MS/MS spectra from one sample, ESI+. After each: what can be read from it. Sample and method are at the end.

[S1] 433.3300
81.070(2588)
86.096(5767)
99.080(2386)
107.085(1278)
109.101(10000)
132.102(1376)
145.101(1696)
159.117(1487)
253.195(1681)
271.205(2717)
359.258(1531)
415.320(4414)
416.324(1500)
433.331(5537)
Mass differences fit H2O to 415.320. Small ions: 159.117 C12H15+, 145.101 C11H13+, 109.101 C8H13+, 107.085 C8H11+, 86.096 C5H12N+, 81.070 C6H9+. Often a marker: 86.096 (leucine or isoleucine immonium); isomers are possible. Elutes at 191 s.

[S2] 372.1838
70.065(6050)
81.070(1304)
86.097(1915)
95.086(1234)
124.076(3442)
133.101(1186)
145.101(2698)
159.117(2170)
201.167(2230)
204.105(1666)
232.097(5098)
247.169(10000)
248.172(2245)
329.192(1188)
Small ions: 159.117 C12H15+, 145.101 C11H13+, 133.101 C10H13+, 95.086 C7H11+, 86.097 C5H12N+, 81.070 C6H9+, 70.065 C4H8N+. Often a marker: 86.097 (leucine or isoleucine immonium), 70.065 (proline immonium); isomers are possible. Elutes at 192 s.

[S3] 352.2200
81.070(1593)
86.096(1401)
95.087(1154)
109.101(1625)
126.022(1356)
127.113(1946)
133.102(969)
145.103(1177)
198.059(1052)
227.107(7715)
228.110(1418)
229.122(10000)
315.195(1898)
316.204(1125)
Likely calcium adduct ion: CaC15H38NO3S+. Elutes at 192 s.

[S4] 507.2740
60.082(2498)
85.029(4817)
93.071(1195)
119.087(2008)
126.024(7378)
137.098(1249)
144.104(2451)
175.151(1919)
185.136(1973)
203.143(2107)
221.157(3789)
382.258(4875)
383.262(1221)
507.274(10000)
C23H43N2O8S+; most likely C23H42N2O8S as [M+H]+. No structure assigned. Elutes at 193 s.
Candidates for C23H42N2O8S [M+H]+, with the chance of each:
  C[N+](C)(C)CC(CC(=O)[O-])OC(=O)CCCCCCCC=CCCCC(=O)NCCS(=O)(=O)O (in silico) 11%
  other 89%
Peak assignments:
  60.082 C3H10N+
  85.029 C4H5O2+
  93.071 C7H9+
  126.024 C5H6N2S+•
  175.151 C10H23S+
  185.136 C11H21S+
  203.143 C14H19O+
  221.157 C11H25O2S+
  382.258 C21H36NO5+
  507.274 C23H43N2O8S+ (precursor)

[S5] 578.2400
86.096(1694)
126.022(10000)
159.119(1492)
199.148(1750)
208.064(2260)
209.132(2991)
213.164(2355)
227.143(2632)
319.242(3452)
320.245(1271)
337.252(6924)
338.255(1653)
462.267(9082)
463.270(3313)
Tentatively 3-Sulfocholyltaurine, CC(CCC(=O)NCCS(=O)(=O)O)C1CCC2C3C(O)CC4CC(OS(=O)(=O)O)CCC4(C)C3CC(O)C12C or a related isomer (C26H45NO10S2, [M+H-H2O]+). Elutes at 193 s.
Candidates, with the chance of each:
  3-Sulfocholyltaurine, CC(CCC(=O)NCCS(=O)(=O)O)C1CCC2C3C(O)CC4CC(OS(=O)(=O)O)CCC4(C)C3CC(O)C12C as [M+H-H2O]+ 20%
  CC(CCC(=O)NCCS(=O)(=O)O)C1CCC2C3C(OS(=O)(=O)O)CC4CC(O)CCC4(C)C3CC(O)C12C as [M+H-H2O]+ 7%
  CC(CCC(=O)NCCS(=O)(=O)O)C1CCC2C3C(O)C=C4CC(OS(=O)(=O)O)CCC4(C)C3CCC12C as [M+H]+ 6%
  other 67%
Peak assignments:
  86.096 C5H12N+
  126.022 C2H8NO3S+
  199.148 C15H19+
  208.064 C7H14NO4S+
  209.132 C16H17+
  213.164 C16H21+
  227.143 C16H19O+
  319.242 C24H31+
  337.252 C24H33O+
  462.267 C22H40NO9+

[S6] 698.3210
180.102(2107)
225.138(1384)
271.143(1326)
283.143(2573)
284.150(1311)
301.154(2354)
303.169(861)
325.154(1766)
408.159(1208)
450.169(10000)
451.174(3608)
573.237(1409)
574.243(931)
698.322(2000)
C35H48N5O8S+; most likely C35H47N5O8S as [M+H]+. No structure assigned. Likely class: Tetrapyrroles and derivatives. Elutes at 193 s.
Peak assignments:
  180.102 C10H14NO2+
  303.169 C17H23N2O3+
  408.159 C19H26N3O5S+
  450.169 C21H28N3O6S+
  573.237 C28H37N4O7S+
  574.243 C33H36NO8+
  698.322 C35H48N5O8S+ (precursor)

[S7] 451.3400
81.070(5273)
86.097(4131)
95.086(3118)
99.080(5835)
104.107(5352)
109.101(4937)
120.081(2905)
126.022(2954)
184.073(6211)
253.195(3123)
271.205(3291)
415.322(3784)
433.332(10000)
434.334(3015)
Mass differences fit H2O to 433.332, 2 H2O to 415.322. Small ions: 120.081 C8H10N+, 109.101 C8H13+, 104.107 C5H14NO+, 95.086 C7H11+, 86.097 C5H12N+, 81.070 C6H9+. Often a marker: 120.081 (phenylalanine immonium), 104.107 (choline); isomers are possible. Elutes at 194 s.

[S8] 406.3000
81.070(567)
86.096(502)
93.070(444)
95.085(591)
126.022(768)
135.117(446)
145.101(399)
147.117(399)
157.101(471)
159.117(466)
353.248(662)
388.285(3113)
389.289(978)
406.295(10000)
Small ions: 159.117 C12H15+, 157.101 C12H13+, 147.117 C11H15+, 145.101 C11H13+, 135.117 C10H15+, 95.085 C7H11+, 93.070 C7H9+, 86.096 C5H12N+, 81.070 C6H9+. Often a marker: 86.096 (leucine or isoleucine immonium); isomers are possible. Elutes at 194 s.

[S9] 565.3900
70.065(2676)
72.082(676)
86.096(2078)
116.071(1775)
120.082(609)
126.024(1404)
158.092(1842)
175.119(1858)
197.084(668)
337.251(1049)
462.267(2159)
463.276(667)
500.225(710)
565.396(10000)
Small ions: 116.071 C5H10NO2+, 86.096 C5H12N+, 72.082 C4H10N+, 70.065 C4H8N+. Often a marker: 86.096 (leucine or isoleucine immonium), 70.065 (proline immonium); isomers are possible. Elutes at 194 s.

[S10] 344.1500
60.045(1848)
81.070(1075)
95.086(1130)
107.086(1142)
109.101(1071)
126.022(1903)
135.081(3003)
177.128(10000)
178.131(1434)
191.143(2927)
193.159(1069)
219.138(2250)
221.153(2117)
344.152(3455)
C16H26NO5S+; most likely C16H25NO5S as [M+H]+. No structure assigned. Elutes at 195 s.
Peak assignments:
  60.045 C2H6NO+
  81.070 C6H9+
  95.086 C7H11+
  107.086 C8H11+
  109.101 C8H13+
  126.022 C2H8NO3S+
  135.081 C9H11O+
  177.128 C12H17O+
  191.143 C13H19O+
  193.159 C13H21O+
  219.138 C14H19O2+
  221.153 C14H21O2+
  344.152 C16H26NO5S+ (precursor)

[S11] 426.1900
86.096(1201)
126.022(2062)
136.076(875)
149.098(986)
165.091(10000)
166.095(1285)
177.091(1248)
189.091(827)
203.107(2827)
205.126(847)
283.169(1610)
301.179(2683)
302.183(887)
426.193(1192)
Small ions: 86.096 C5H12N+. Elutes at 196 s.

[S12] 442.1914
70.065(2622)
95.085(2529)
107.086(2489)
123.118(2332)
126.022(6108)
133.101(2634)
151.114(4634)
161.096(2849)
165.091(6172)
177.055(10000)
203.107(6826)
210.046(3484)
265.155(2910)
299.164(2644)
Small ions: 133.101 C10H13+, 107.086 C8H11+, 95.085 C7H11+, 70.065 C4H8N+. Often a marker: 70.065 (proline immonium); isomers are possible. Elutes at 198 s.

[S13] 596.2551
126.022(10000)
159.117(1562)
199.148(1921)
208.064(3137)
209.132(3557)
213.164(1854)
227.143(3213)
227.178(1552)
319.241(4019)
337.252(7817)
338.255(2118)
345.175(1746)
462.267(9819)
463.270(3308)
Tentatively 3-Sulfocholyltaurine, CC(CCC(=O)NCCS(=O)(=O)O)C1CCC2C3C(O)CC4CC(OS(=O)(=O)O)CCC4(C)C3CC(O)C12C or a related isomer (C26H45NO10S2, [M+H]+). Likely class: Steroids and steroid derivatives. Elutes at 199 s.
Candidates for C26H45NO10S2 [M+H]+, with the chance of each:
  3-Sulfocholyltaurine, CC(CCC(=O)NCCS(=O)(=O)O)C1CCC2C3C(O)CC4CC(OS(=O)(=O)O)CCC4(C)C3CC(O)C12C 40%
  CC(CCC(=O)NCCS(=O)(=O)O)C1CCC2C3C(OS(=O)(=O)O)CC4CC(O)CCC4(C)C3CC(O)C12C 13%
  CC(CCC(=O)NCCS(=O)(=O)O)C1CCC2C3C(OS(=O)(=O)O)C(O)C4CC(O)CCC4(C)C3CCC12C 6%
  other 41%
Peak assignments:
  126.022 C2H8NO3S+
  159.117 C12H15+
  199.148 C15H19+
  208.064 C7H14NO4S+
  209.132 C16H17+
  213.164 C16H21+
  227.143 C16H19O+
  227.178 C17H23+
  319.241 C24H31+
  337.252 C24H33O+
  462.267 C22H40NO9+

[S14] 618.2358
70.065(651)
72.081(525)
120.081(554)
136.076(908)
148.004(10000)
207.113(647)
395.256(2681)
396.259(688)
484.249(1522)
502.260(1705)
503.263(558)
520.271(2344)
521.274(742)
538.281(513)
Tentatively 3-Sulfocholyltaurine, CC(CCC(=O)NCCS(=O)(=O)O)C1CCC2C3C(O)CC4CC(OS(=O)(=O)O)CCC4(C)C3CC(O)C12C or a related isomer (C26H45NO10S2, [M+Na]+). A better scan would help confirm this. Elutes at 199 s.
Candidates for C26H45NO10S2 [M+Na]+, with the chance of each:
  3-Sulfocholyltaurine, CC(CCC(=O)NCCS(=O)(=O)O)C1CCC2C3C(O)CC4CC(OS(=O)(=O)O)CCC4(C)C3CC(O)C12C 11%
  CC(CCC(=O)NCCS(=O)(=O)O)C1CCC2C3C(OS(=O)(=O)O)CC4CC(O)CCC4(C)C3CC(O)C12C 7%
  CC(CCC(=O)NCCS(=O)(=O)O)C1CCC2C3C(OS(=O)(=O)O)C(O)C4CC(O)CCC4(C)C3CCC12C 6%
  other 76%
Peak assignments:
  70.065 C4H8N+
  72.081 C4H10N+
  120.081 C8H10N+
  136.076 C8H10NO+
  520.271 C26H43NNaO6S+ loss of H2O4S
  538.281 C26H45NNaO7S+ loss of SO3

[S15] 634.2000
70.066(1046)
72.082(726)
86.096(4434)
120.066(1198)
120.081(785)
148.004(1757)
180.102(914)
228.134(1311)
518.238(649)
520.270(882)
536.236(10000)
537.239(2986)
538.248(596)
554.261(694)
Small ions: 120.081 C8H10N+, 120.066 C4H10NO3+, 86.096 C5H12N+, 72.082 C4H10N+, 70.066 C4H8N+. Elutes at 200 s.

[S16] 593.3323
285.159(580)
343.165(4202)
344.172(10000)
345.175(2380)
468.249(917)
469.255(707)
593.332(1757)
C33H45N4O6+; most likely C33H44N4O6 as [M+H]+. No structure assigned. Elutes at 200 s.
Candidates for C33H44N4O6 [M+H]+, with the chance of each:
  CCC1=C(C)C(Cc2[nH]c(C=C3N=C(CC4NC(=O)C(C)C4CC)C(C)=C3CCC(=O)O)c(CCC(=O)O)c2C)NC1=O (in silico) 16%
  other 84%
Peak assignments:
  285.159 C17H21N2O2+
  343.165 C19H23N2O4+
  344.172 C19H24N2O4+•
  468.249 C26H34N3O5+
  593.332 C33H45N4O6+ (precursor)

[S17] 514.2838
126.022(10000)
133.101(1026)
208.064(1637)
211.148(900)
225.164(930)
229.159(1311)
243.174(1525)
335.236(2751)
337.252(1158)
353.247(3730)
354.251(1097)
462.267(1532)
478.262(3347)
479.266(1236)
Likely CC(CCC(=O)NCCS(=O)(=O)O)C1CCC2C3C(O)CC4CC(=O)CCC4(C)C3CC(O)C12C or a close isomer (C26H43NO7S, [M+H]+). Elutes at 200 s.
Peak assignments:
  126.022 C2H8NO3S+
  133.101 C10H13+
  208.064 C7H14NO4S+
  211.148 C16H19+
  225.164 C17H21+
  229.159 C16H21O+
  243.174 C17H23O+
  335.236 C24H31O+
  337.252 C24H33O+
  353.247 C24H33O2+
  478.262 C26H40NO5S+ loss of 2 H2O

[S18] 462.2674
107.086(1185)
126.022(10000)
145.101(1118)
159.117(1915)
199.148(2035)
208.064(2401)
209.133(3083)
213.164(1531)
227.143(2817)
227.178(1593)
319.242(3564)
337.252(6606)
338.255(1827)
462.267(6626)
Tentative composition C26H40NO4S+. Elutes at 201 s.
Peak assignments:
  107.086 C8H11+
  126.022 C2H8NO3S+
  145.101 C11H13+
  159.117 C12H15+
  199.148 C15H19+
  208.064 C7H14NO4S+
  209.133 C16H17+
  213.164 C16H21+
  227.143 C16H19O+
  227.178 C17H23+
  319.242 C24H31+
  337.252 C24H33O+
  462.267 C26H40NO4S+ (precursor)

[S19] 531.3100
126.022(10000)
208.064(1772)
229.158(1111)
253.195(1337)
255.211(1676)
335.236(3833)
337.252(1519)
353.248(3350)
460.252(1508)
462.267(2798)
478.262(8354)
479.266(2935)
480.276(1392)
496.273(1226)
Tentative composition C26H47N2O7S+. Elutes at 201 s.
Candidates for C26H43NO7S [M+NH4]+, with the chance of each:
  CC(CCC(=O)NCCS(=O)(=O)O)C1CCC2C3C(=O)C(O)C4CC(O)CCC4(C)C3CCC12C (in silico) 14%
  other 86%
Peak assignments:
  126.022 C2H8NO3S+
  208.064 C7H14NO4S+
  229.158 C16H21O+
  253.195 C19H25+
  255.211 C19H27+
  460.252 C26H38NO4S+ loss of H9NO3
  478.262 C26H40NO5S+ loss of 2 H2O + NH3
  496.273 C26H42NO6S+ loss of H2O + NH3

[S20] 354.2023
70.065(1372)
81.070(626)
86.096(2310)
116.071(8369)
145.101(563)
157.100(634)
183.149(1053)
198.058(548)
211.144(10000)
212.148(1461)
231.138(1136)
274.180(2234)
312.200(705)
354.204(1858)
C17H28N3O5+; most likely C17H27N3O5 as [M+H]+. No structure assigned. Elutes at 203 s.
Peak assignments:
  70.065 C4H8N+
  81.070 C6H9+
  86.096 C5H12N+
  116.071 C5H10NO2+
  145.101 C11H13+
  157.100 C12H13+
  183.149 C10H19N2O+
  211.144 C11H19N2O2+
  231.138 C15H19O2+
  354.204 C17H28N3O5+ (precursor)

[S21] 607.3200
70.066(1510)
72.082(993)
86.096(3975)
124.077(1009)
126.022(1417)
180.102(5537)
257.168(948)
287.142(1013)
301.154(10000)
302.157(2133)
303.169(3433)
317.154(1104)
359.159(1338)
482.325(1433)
Small ions: 86.096 C5H12N+, 72.082 C4H10N+, 70.066 C4H8N+. Often a marker: 70.066 (proline immonium); isomers are possible. Elutes at 204 s.

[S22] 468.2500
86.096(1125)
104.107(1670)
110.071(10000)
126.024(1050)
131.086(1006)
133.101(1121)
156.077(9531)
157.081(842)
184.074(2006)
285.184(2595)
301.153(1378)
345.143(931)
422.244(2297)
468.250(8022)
Tentative composition C26H34N3O5+. Elutes at 205 s.
Peak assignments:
  86.096 C5H12N+
  104.107 C5H14NO+
  110.071 C5H8N3+
  131.086 C10H11+
  133.101 C10H13+
  156.077 C6H10N3O2+
  184.074 C9H12O4+•
  285.184 C19H25O2+
  301.153 C17H21N2O3+
  345.143 C18H21N2O5+
  422.244 C25H32N3O3+ loss of CH2O2
  468.250 C26H34N3O5+ (precursor)

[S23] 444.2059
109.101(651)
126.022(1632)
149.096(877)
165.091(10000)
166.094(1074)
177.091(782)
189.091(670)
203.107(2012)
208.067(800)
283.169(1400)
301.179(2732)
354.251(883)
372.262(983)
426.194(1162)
Mass differences fit H2O to 426.194. Small ions: 109.101 C8H13+. Elutes at 205 s.

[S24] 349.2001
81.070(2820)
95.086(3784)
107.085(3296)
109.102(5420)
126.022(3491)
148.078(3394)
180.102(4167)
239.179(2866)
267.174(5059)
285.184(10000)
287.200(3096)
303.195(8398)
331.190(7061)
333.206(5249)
Mass differences fit H2O to 331.190, CH2O2 to 303.195, CH2O2 + H2O to 285.184. Small ions: 107.085 C8H11+, 95.086 C7H11+, 81.070 C6H9+. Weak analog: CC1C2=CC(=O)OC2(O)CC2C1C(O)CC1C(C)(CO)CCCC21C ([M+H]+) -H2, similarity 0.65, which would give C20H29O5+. Elutes at 205 s.

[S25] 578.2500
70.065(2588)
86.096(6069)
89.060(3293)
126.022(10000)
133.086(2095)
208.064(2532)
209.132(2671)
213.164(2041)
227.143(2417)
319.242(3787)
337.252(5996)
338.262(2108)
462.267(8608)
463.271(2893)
Tentatively 3-Sulfocholyltaurine, CC(CCC(=O)NCCS(=O)(=O)O)C1CCC2C3C(O)CC4CC(OS(=O)(=O)O)CCC4(C)C3CC(O)C12C or a related isomer (C26H45NO10S2, [M+H-H2O]+). Likely class: Steroids and steroid derivatives. Elutes at 206 s.
Candidates, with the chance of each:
  3-Sulfocholyltaurine, CC(CCC(=O)NCCS(=O)(=O)O)C1CCC2C3C(O)CC4CC(OS(=O)(=O)O)CCC4(C)C3CC(O)C12C as [M+H-H2O]+ 20%
  CC(CCC(=O)NCCS(=O)(=O)O)C1CCC2C3C(OS(=O)(=O)O)CC4CC(O)CCC4(C)C3CC(O)C12C as [M+H-H2O]+ 7%
  CC(CCC(=O)NCCS(=O)(=O)O)C1CCC2C3C(O)C=C4CC(OS(=O)(=O)O)CCC4(C)C3CCC12C as [M+H]+ 6%
  other 67%
Peak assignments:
  70.065 C4H8N+
  86.096 C5H12N+
  89.060 C4H9O2+
  126.022 C2H8NO3S+
  133.086 C6H13O3+
  208.064 C7H14NO4S+
  209.132 C16H17+
  213.164 C16H21+
  227.143 C16H19O+
  319.242 C24H31+
  337.252 C24H33O+
  462.267 C22H40NO9+

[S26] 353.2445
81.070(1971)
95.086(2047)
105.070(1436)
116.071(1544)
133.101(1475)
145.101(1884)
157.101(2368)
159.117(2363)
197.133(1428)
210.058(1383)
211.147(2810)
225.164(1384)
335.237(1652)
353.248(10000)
Small ions: 159.117 C12H15+, 157.101 C12H13+, 145.101 C11H13+, 133.101 C10H13+, 116.071 C5H10NO2+, 105.070 C8H9+, 95.086 C7H11+, 81.070 C6H9+. Elutes at 206 s.

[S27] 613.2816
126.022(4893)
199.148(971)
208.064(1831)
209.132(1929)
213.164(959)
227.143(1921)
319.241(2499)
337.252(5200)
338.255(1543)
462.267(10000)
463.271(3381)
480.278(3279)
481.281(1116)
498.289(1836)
Tentatively 3-Sulfocholyltaurine, CC(CCC(=O)NCCS(=O)(=O)O)C1CCC2C3C(O)CC4CC(OS(=O)(=O)O)CCC4(C)C3CC(O)C12C or a related isomer (C26H45NO10S2, [M+NH4]+). Elutes at 207 s.
Candidates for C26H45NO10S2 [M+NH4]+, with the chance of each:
  3-Sulfocholyltaurine, CC(CCC(=O)NCCS(=O)(=O)O)C1CCC2C3C(O)CC4CC(OS(=O)(=O)O)CCC4(C)C3CC(O)C12C 28%
  CC(CCC(=O)NCCS(=O)(=O)O)C1CCC2C3C(OS(=O)(=O)O)CC4CC(O)CCC4(C)C3CC(O)C12C 14%
  CC(CCC(=O)NCCS(=O)(=O)O)C1CCC2C3C(O)CC4CC(O)CCC4(C)C3CC(OS(=O)(=O)O)C12C (in silico) 3%
  other 55%
Peak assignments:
  126.022 C2H8NO3S+
  199.148 C15H19+
  208.064 C7H14NO4S+
  213.164 C16H21+
  227.143 C16H19O+
  462.267 C22H40NO9+
  480.278 C22H42NO10+
  498.289 C23H48NO6S2+

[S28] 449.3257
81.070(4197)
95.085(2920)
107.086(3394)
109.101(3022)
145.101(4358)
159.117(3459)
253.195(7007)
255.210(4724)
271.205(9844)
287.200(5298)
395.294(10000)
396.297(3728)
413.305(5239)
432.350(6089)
Mass differences fit 2 H2O to 413.305, 3 H2O to 395.294. Small ions: 159.117 C12H15+, 145.101 C11H13+, 109.101 C8H13+, 107.086 C8H11+, 95.085 C7H11+, 81.070 C6H9+. Elutes at 208 s.

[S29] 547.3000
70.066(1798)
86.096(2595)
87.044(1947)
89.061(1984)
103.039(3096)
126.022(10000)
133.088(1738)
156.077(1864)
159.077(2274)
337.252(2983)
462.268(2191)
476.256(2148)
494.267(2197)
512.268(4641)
Small ions: 103.039 C4H7O3+, 89.061 C4H9O2+, 87.044 C4H7O2+, 86.096 C5H12N+, 70.066 C4H8N+. Often a marker: 89.061 (polyethylene glycol unit), 86.096 (leucine or isoleucine immonium), 70.066 (proline immonium); isomers are possible. Elutes at 208 s.

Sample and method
Sample origin: Mus musculus
Mass spectrometer: Q Exactive
Treatment: intermittent hypoxia and hypercapnia
Medium: high-fat diet
Health: obstructive sleep apnea model
Genotype: Ldlr knockout
Time: age 11 weeks
Method: RPLC positive mode Q Exactive
Material: feces
Data set: OSA mice LDLR-KO feces (6 weeks; positive mode)
Keywords: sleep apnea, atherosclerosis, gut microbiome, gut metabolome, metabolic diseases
